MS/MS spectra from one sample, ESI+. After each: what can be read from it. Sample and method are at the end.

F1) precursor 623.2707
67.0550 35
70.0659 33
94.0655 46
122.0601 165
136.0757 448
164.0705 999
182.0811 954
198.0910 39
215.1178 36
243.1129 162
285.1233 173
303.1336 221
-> Low-mass fragments fit 136.0757 C8H10NO+, 122.0601 C7H8NO+. Commonly read as 136.0757 (tyrosine immonium), though other structures fit. Formula candidates: C32H39N4O9+ (83% of fragment height). CE 27.5.

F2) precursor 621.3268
55.0551 170 C4H7+
67.0550 244 C5H7+
69.0342 184 C4H5O+
79.0549 248 C6H7+
81.0341 587 C5H5O+
81.0705 237 C6H9+
83.0498 95 C5H7O+
83.0862 131 C6H11+
85.0290 231 C4H5O2+
91.0548 273 C7H7+
93.0704 175 C7H9+
95.0496 328 C6H7O+
95.0860 119 C7H11+
97.0290 130 C5H5O2+
97.0653 129 C6H9O+
105.0703 213 C8H9+
107.0495 102 C7H7O+
107.0857 104 C8H11+
109.0288 116 C6H5O2+
119.0858 145 C9H11+
127.0391 148 C6H7O3+
129.0700 101 C10H9+
131.0857 118 C10H11+
193.1222 171 C12H17O2+
211.1329 166 C12H19O3+
299.0552 110 C16H11O6+
301.0342 157 C15H9O7+
301.1429 120 C18H21O4+
303.0496 107 C15H11O7+
313.0338 350 C16H9O7+
355.0812 293
399.1071 814
417.1178 999
585.3063 108 C33H45O9+ (loss of 2 H2O)
603.3155 111 C33H47O10+ (loss of H2O)
621.3249 256 C33H49O11+ precursor
-> Best ion formula, uncertain: C33H49O11+. CE 27.5.

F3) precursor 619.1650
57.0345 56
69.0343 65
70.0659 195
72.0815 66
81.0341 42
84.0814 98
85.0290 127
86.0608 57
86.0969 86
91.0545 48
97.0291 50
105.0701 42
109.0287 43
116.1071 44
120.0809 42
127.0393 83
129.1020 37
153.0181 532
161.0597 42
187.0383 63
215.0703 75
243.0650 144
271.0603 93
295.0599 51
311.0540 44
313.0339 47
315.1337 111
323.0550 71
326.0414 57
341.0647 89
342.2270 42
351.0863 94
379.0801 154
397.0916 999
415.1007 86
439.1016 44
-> Low-mass fragments fit 153.0181 C7H5O4+, 127.0393 C6H7O3+, 86.0969 C5H12N+, 85.0290 C4H5O2+. CE 27.5.

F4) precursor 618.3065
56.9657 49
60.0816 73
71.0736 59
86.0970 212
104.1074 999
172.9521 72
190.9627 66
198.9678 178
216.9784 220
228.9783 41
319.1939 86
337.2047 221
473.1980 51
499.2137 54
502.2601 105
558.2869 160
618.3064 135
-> Precursor loses C2H4O2 to 558.2869. Low-mass fragments fit 104.1074 C5H14NO+, 86.0970 C5H12N+. Commonly read as 104.1074 (choline), though other structures fit. CE 27.5.

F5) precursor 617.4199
67.0551 225 C5H7+
69.0706 177 C5H9+
79.0550 216 C6H7+
81.0705 352 C6H9+
91.0547 329 C7H7+
93.0704 524 C7H9+
95.0496 157 C6H7O+
95.0860 258 C7H11+
105.0702 568 C8H9+
107.0859 380 C8H11+
109.0652 156 C7H9O+
109.1014 179 C8H13+
119.0856 390 C9H11+
121.1013 491 C9H13+
123.0807 286 C8H11O+
131.0856 239 C10H11+
133.1012 310 C10H13+
135.0803 173 C9H11O+
143.0856 193 C11H11+
145.1012 253 C11H13+
147.0798 160 C10H11O+
147.1164 139 C11H15+
149.0956 167 C10H13O+
151.0753 429 C9H11O2+
157.1010 283 C12H13+
159.1167 162 C12H15+
165.0912 315 C10H13O2+
167.1068 534 C10H15O2+
171.1165 137 C13H15+
189.1276 151 C13H17O+
203.1425 170 C14H19O+
207.1385 271 C13H19O2+
221.1534 801 C14H21O2+
233.1537 141 C15H21O2+
599.4102 346 C40H55O4+ (loss of H2O)
617.4198 999 C40H57O5+ precursor
-> Likely formula C40H56O5 ([M+H]+, ion C40H57O5+). CE 27.5.

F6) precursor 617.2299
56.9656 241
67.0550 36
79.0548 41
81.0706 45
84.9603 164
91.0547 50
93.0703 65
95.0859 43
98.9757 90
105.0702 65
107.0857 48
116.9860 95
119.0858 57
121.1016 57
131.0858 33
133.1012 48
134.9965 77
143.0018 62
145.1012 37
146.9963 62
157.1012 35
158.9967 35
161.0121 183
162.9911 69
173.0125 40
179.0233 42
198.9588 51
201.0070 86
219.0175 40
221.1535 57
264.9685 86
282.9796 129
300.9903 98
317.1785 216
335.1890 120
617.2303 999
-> Low-mass fragments fit 157.1012 C12H13+, 145.1012 C11H13+, 133.1012 C10H13+, 131.0858 C10H11+, 121.1016 C9H13+, 119.0858 C9H11+, 107.0857 C8H11+, 105.0702 C8H9+, 95.0859 C7H11+, 93.0703 C7H9+, 91.0547 C7H7+. Commonly read as 91.0547 (benzyl or tropylium), though other structures fit. CE 27.5.

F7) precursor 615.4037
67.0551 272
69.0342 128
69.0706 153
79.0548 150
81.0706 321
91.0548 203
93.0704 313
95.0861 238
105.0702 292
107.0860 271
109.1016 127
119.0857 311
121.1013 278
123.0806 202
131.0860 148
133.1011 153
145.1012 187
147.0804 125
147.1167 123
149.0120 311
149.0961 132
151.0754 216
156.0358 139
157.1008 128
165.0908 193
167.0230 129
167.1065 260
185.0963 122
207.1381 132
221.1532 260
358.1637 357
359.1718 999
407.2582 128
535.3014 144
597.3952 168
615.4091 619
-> Precursor loses H2O to 597.3952. Low-mass fragments fit 151.0754 C9H11O2+, 149.0961 C10H13O+, 147.1167 C11H15+, 145.1012 C11H13+, 133.1011 C10H13+, 131.0860 C10H11+, 123.0806 C8H11O+, 121.1013 C9H13+, 119.0857 C9H11+, 109.1016 C8H13+, 107.0860 C8H11+, 105.0702 C8H9+, 95.0861 C7H11+, 93.0704 C7H9+, 91.0548 C7H7+. Commonly read as 91.0548 (benzyl or tropylium), though other structures fit. CE 27.5.

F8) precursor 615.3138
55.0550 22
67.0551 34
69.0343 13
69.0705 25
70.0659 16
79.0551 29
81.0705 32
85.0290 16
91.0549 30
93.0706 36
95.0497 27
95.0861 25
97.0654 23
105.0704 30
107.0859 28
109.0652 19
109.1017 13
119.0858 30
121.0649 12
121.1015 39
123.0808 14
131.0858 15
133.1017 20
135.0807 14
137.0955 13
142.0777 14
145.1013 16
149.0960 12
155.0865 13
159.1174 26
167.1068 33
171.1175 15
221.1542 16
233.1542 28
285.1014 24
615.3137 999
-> Low-mass fragments fit 171.1175 C13H15+, 167.1068 C10H15O2+, 159.1174 C12H15+, 149.0960 C10H13O+, 145.1013 C11H13+, 135.0807 C9H11O+, 133.1017 C10H13+, 131.0858 C10H11+, 123.0808 C8H11O+, 121.1015 C9H13+, 121.0649 C8H9O+, 119.0858 C9H11+, 109.1017 C8H13+, 109.0652 C7H9O+, 107.0859 C8H11+, 105.0704 C8H9+, 97.0654 C6H9O+, 95.0861 C7H11+, 95.0497 C6H7O+, 85.0290 C4H5O2+. CE 27.5.

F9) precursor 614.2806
67.0550 183 C5H7+
79.0549 160 C6H7+
81.0341 211 C5H5O+
81.0705 351 C6H9+
83.0497 221 C5H7O+
91.0547 165 C7H7+
93.0704 360 C7H9+
95.0860 299 C7H11+
97.0652 289 C6H9O+
99.0445 179 C5H7O2+
105.0702 241 C8H9+
107.0859 212 C8H11+
109.0287 305 C6H5O2+
109.0651 214 C7H9O+
111.0808 176 C7H11O+
121.0649 485 C8H9O+
125.0599 160 C7H9O2+
127.0390 206 C6H7O3+
133.1013 182 C10H13+
139.0752 180 C8H11O2+
147.0440 229 C9H7O2+
147.1167 395 C11H15+
169.1224 160 C10H17O2+
175.1117 255 C12H15O+
189.1273 189 C13H17O+
193.1223 295 C12H17O2+
199.1117 199 C14H15O+
211.1326 240 C12H19O3+
217.1222 558 C14H17O2+
235.1326 702 C14H19O3+
253.1434 999 C14H21O4+
271.1536 195 C14H23O5+
302.0419 405 C15H10O7+•
303.0495 560 C15H11O7+
397.1850 237 C20H29O8+
452.0972 621
-> Best ion formula, uncertain: C29H44NO13+. CE 27.5.

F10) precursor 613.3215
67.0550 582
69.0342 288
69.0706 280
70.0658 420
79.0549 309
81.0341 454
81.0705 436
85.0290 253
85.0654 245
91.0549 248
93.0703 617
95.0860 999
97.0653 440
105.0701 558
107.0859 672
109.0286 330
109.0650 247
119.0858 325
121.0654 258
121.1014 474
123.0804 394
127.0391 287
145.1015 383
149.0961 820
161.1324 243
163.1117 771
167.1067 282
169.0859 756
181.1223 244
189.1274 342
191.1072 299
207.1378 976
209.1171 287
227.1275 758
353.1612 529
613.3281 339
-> Low-mass fragments fit 163.1117 C11H15O+, 161.1324 C12H17+, 149.0961 C10H13O+, 145.1015 C11H13+, 127.0391 C6H7O3+, 123.0804 C8H11O+, 121.1014 C9H13+, 121.0654 C8H9O+, 119.0858 C9H11+, 109.0650 C7H9O+, 109.0286 C6H5O2+, 107.0859 C8H11+, 105.0701 C8H9+, 97.0653 C6H9O+, 95.0860 C7H11+, 93.0703 C7H9+, 85.0654 C5H9O+, 81.0341 C5H5O+. CE 27.5.

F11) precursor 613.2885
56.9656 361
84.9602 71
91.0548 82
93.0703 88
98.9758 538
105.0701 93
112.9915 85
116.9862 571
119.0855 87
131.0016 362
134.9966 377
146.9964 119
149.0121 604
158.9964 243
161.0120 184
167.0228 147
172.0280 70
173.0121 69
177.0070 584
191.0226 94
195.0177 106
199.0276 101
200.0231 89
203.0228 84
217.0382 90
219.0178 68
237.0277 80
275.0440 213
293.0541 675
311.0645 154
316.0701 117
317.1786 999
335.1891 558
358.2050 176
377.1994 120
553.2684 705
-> Precursor loses C2H4O2 to 553.2684. Low-mass fragments fit 119.0855 C9H11+, 105.0701 C8H9+, 93.0703 C7H9+, 91.0548 C7H7+. CE 27.5.

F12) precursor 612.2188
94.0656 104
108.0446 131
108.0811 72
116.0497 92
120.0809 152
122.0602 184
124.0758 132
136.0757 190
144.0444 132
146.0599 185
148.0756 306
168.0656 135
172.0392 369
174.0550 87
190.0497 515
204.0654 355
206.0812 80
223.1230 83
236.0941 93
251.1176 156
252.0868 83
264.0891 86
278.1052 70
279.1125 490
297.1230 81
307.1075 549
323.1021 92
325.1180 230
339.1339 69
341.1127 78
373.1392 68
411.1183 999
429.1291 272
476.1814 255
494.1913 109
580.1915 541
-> Low-mass fragments fit 168.0656 C8H10NO3+, 136.0757 C8H10NO+, 124.0758 C7H10NO+, 122.0602 C7H8NO+, 120.0809 C8H10N+, 116.0497 C8H6N+, 108.0811 C7H10N+, 108.0446 C6H6NO+, 94.0656 C6H8N+. Commonly read as 136.0757 (tyrosine immonium), 120.0809 (phenylalanine immonium), though other structures fit. Formula candidates: C30H34N3O11+ (100% of fragment height). CE 27.5.

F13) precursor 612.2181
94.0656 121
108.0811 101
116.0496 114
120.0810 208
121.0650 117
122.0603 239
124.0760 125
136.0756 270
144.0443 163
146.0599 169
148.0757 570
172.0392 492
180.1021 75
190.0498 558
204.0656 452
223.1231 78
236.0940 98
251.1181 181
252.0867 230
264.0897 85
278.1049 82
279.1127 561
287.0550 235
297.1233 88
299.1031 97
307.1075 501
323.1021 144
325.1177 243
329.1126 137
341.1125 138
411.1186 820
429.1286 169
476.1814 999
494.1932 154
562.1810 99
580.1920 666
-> Precursor loses CH4O to 580.1920. Low-mass fragments fit 136.0756 C8H10NO+, 124.0760 C7H10NO+, 122.0603 C7H8NO+, 121.0650 C8H9O+, 120.0810 C8H10N+, 116.0496 C8H6N+, 108.0811 C7H10N+, 94.0656 C6H8N+. Commonly read as 136.0756 (tyrosine immonium), 120.0810 (phenylalanine immonium), though other structures fit. Formula candidates: C30H34N3O11+ (100% of fragment height). CE 27.5.

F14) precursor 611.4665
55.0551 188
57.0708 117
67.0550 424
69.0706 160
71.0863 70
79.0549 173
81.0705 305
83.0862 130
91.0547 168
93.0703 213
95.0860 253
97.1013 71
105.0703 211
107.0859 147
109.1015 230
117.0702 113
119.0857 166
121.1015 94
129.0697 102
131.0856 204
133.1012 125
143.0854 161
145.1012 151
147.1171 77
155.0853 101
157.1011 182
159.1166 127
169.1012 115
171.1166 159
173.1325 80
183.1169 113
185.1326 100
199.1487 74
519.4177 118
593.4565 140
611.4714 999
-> Precursor loses H2O to 593.4565. Low-mass fragments fit 173.1325 C13H17+, 171.1166 C13H15+, 169.1012 C13H13+, 159.1166 C12H15+, 157.1011 C12H13+, 155.0853 C12H11+, 147.1171 C11H15+, 145.1012 C11H13+, 143.0854 C11H11+, 133.1012 C10H13+, 131.0856 C10H11+, 129.0697 C10H9+, 121.1015 C9H13+, 119.0857 C9H11+, 117.0702 C9H9+, 109.1015 C8H13+, 107.0859 C8H11+, 105.0703 C8H9+, 97.1013 C7H13+, 95.0860 C7H11+, 93.0703 C7H9+, 91.0547 C7H7+. Commonly read as 91.0547 (benzyl or tropylium), though other structures fit. CE 27.5.

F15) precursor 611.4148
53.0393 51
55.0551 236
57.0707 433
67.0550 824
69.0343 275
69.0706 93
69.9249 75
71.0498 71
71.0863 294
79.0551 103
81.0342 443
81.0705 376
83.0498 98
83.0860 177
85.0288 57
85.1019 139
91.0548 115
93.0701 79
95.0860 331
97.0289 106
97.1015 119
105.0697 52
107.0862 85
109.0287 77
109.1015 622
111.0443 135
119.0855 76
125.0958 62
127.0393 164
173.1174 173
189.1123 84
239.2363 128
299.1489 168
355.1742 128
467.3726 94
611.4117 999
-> Low-mass fragments fit 173.1174 C9H17O3+, 127.0393 C6H7O3+, 125.0958 C8H13O+, 119.0855 C9H11+, 111.0443 C6H7O2+, 109.1015 C8H13+, 109.0287 C6H5O2+, 105.0697 C8H9+, 97.1015 C7H13+, 97.0289 C5H5O2+, 95.0860 C7H11+, 93.0701 C7H9+, 91.0548 C7H7+, 85.0288 C4H5O2+, 83.0860 C6H11+. CE 27.5.

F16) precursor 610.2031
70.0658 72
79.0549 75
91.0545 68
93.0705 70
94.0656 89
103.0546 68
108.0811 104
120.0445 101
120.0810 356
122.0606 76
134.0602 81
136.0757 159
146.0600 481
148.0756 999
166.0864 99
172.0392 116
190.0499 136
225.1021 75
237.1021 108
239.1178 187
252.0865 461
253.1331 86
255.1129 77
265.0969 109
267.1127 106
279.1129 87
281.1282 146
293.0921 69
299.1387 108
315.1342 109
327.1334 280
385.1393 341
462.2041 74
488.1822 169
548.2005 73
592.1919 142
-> Formula candidates: C30H32N3O11+ (100% of fragment height). The first would be C30H31N3O11 as [M+H]+. Assuming C30H32N3O11+: fragments: 592.1919 C30H30N3O10+, 488.1822 C27H26N3O6+, 385.1393 C20H21N2O6+, 327.1334 C18H19N2O4+, 315.1342 C17H19N2O4+, 299.1387 C17H19N2O3+, 293.0921 C17H13N2O3+, 281.1282 C17H17N2O2+, 279.1129 C17H15N2O2+, 267.1127 C16H15N2O2+, 265.0969 C16H13N2O2+, 255.1129 C15H15N2O2+, 253.1331 C16H17N2O+, 252.0865 C12H14NO5+, 239.1178 C15H15N2O+, 237.1021 C15H13N2O+, 225.1021 C14H13N2O+, 190.0499 C10H8NO3+, 172.0392 C10H6NO2+, 166.0864 C9H12NO2+, 148.0756 C9H10NO+, 146.0600 C9H8NO+, 136.0757 C8H10NO+, 134.0602 C8H8NO+, 122.0606 C7H8NO+, 120.0810 C8H10N+, 120.0445 C7H6NO+, 108.0811 C7H10N+, 103.0546 C8H7+, 94.0656 C6H8N+, 93.0705 C7H9+, 91.0545 C7H7+, 79.0549 C6H7+, 70.0658 C4H8N+. CE 27.5.

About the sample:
Source given for the study: Vachellia farnesiana
Mass spectrometer: Q Exactive
Project: Reference metabolome of Vachellia farnesiana, several tissues, redundant spectra removed
